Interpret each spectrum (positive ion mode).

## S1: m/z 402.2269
# ++++ [>60%]
107.0494 [C7H7O+]
# +++ [25-60%]
296.1853
# ++ [5-25%]
148.0755 [C9H10NO+],260.1644 [C16H22NO2+],402.2271 [precursor]
# + [<5%]
79.0549,80.0500,87.0445,136.0756
Best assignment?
Tentative composition C23H32NO5+. CE 27.5.

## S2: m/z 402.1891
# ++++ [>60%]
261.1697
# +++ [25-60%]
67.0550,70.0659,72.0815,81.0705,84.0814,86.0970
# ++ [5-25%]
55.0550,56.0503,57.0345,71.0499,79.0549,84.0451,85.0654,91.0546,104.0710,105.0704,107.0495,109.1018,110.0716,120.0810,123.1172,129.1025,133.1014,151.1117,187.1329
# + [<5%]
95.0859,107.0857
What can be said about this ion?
Neutral losses: C2H8NO4P to 261.1697. Small ions: 151.1117 C10H15O+, 133.1014 C10H13+, 129.1025 C6H13N2O+, 123.1172 C9H15+, 120.0810 C8H10N+, 110.0716 C5H8N3+, 109.1018 C8H13+, 107.0495 C7H7O+, 105.0704 C8H9+, 104.0710 C4H10NO2+, 91.0546 C7H7+, 86.0970 C5H12N+, 85.0654 C5H9O+, 84.0814 C5H10N+, 84.0451 C4H6NO+, 81.0705 C6H9+, 79.0549 C6H7+. Possible markers: 110.0716 (histidine immonium), 86.0970 (leucine or isoleucine immonium), 84.0814 (lysine or pipecolate immonium). CE 27.5.

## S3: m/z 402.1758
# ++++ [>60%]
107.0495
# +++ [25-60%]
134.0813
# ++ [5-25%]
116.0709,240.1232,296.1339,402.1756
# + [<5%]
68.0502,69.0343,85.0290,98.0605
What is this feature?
Tentative formulas, best first: C18H28NO9+, score 0.89. Under C18H28NO9+: peaks explained: 296.1339 C11H22NO8+, 240.1232 C12H18NO4+, 107.0495 C7H7O+. CE 27.5.

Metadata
Species named by the depositors: Cucurbita moschata
Instrument: Q Exactive
Project: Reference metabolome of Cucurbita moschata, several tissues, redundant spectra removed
